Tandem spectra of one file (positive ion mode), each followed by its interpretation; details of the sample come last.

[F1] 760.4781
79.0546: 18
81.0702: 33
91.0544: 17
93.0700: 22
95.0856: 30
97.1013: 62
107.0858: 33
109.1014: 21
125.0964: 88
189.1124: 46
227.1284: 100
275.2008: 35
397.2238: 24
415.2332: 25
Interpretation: Small ions: 109.1014 C8H13+, 107.0858 C8H11+, 97.1013 C7H13+, 95.0856 C7H11+, 93.0700 C7H9+, 91.0544 C7H7+, 81.0702 C6H9+, 79.0546 C6H7+. Formula: undetermined. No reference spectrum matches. Observed at 5.7 min.

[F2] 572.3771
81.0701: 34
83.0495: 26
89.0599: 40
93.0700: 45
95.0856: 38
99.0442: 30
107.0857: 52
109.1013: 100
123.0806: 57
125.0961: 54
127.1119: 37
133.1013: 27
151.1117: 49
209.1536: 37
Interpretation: Small ions: 151.1117 C10H15O+, 133.1013 C10H13+, 127.1119 C8H15O+, 109.1013 C8H13+, 107.0857 C8H11+, 99.0442 C5H7O2+, 95.0856 C7H11+, 93.0700 C7H9+, 89.0599 C4H9O2+, 83.0495 C5H7O+, 81.0701 C6H9+. Formula: undetermined. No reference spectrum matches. Observed at 5.7 min.

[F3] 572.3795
81.0702: 36 [C6H9+]
83.0494: 40 [C5H7O+]
89.0599: 69 [C4H9O2+]
93.0701: 52 [C7H9+]
99.0444: 31 [C5H7O2+]
107.0857: 61 [C8H11+]
109.1014: 100 [C8H13+]
123.0806: 70
125.0963: 64
127.1119: 41 [C8H15O+]
133.0864: 34 [C6H13O3+]
133.1012: 42 [C10H13+]
151.1118: 62 [C10H15O+]
209.1540: 54 [C13H21O2+]
Interpretation: C30H54NO9+; most likely C30H50O9 as [M+NH4]+. No structure assigned. This scan alone may not settle the call. Observed at 5.8 min.

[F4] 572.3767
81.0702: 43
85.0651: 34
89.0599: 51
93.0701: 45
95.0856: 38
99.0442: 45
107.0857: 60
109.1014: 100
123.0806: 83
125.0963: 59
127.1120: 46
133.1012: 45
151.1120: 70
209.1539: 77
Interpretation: Small ions: 151.1120 C10H15O+, 133.1012 C10H13+, 127.1120 C8H15O+, 109.1014 C8H13+, 107.0857 C8H11+, 99.0442 C5H7O2+, 95.0856 C7H11+, 93.0701 C7H9+, 89.0599 C4H9O2+, 85.0651 C5H9O+, 81.0702 C6H9+. Formula: undetermined. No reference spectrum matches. Observed at 5.8 min.

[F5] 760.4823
83.0858: 17 [C6H11+]
97.1014: 38 [C7H13+]
107.0857: 15 [C8H11+]
125.0963: 54
153.0914: 12 [C9H13O2+]
171.1022: 14 [C9H15O3+]
189.1123: 52 [C9H17O4+]
193.1228: 17 [C12H17O2+]
227.1283: 100 [C12H19O4+]
275.2010: 19 [C18H27O2+]
293.2117: 37 [C18H29O3+]
397.2228: 21 [C21H33O7+]
399.2383: 16 [C21H35O7+]
415.2329: 29 [C21H35O8+]
Interpretation: C39H70NO13+; most likely C39H66O13 as [M+NH4]+. No structure assigned. Observed at 5.8 min.

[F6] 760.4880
83.0859: 16 [C6H11+]
97.1013: 42 [C7H13+]
107.0857: 15 [C8H11+]
125.0963: 67
153.0913: 18 [C9H13O2+]
189.1124: 51 [C9H17O4+]
193.1225: 23 [C12H17O2+]
227.1281: 100 [C12H19O4+]
245.1392: 14 [C12H21O5+]
275.2003: 18 [C18H27O2+]
293.2113: 32 [C18H29O3+]
397.2220: 21 [C21H33O7+]
399.2379: 15 [C21H35O7+]
415.2333: 27 [C21H35O8+]
Interpretation: C39H70NO13+; most likely C39H66O13 as [M+NH4]+. No structure assigned. Observed at 5.8 min.

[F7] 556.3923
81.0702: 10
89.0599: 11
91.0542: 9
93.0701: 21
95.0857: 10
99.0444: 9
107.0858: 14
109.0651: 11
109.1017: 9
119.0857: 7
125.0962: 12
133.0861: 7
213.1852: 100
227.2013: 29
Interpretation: Small ions: 133.0861 C6H13O3+, 119.0857 C9H11+, 109.1017 C8H13+, 109.0651 C7H9O+, 107.0858 C8H11+, 99.0444 C5H7O2+, 95.0857 C7H11+, 93.0701 C7H9+, 91.0542 C7H7+, 89.0599 C4H9O2+, 81.0702 C6H9+. Candidate ion formulas, none certain: C34H55NO3P+ 0.15. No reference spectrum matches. Observed at 5.8 min.

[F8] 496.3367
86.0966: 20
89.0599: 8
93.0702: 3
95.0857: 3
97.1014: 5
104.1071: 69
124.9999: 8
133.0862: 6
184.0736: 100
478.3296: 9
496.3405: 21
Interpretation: Small ions: 133.0862 C6H13O3+, 104.1071 C5H14NO+, 97.1014 C7H13+, 89.0599 C4H9O2+, 86.0966 C5H12N+. Formula: undetermined. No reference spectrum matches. Observed at 5.8 min.

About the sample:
Organism listed for the study: Homo sapiens
Mass spectrometer: Q Exactive
Study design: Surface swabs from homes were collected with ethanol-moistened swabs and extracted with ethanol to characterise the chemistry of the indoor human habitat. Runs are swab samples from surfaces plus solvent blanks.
Material: surface swab
Setting: house
Extract: ethanol
Title: Homechem LCMS data
Repository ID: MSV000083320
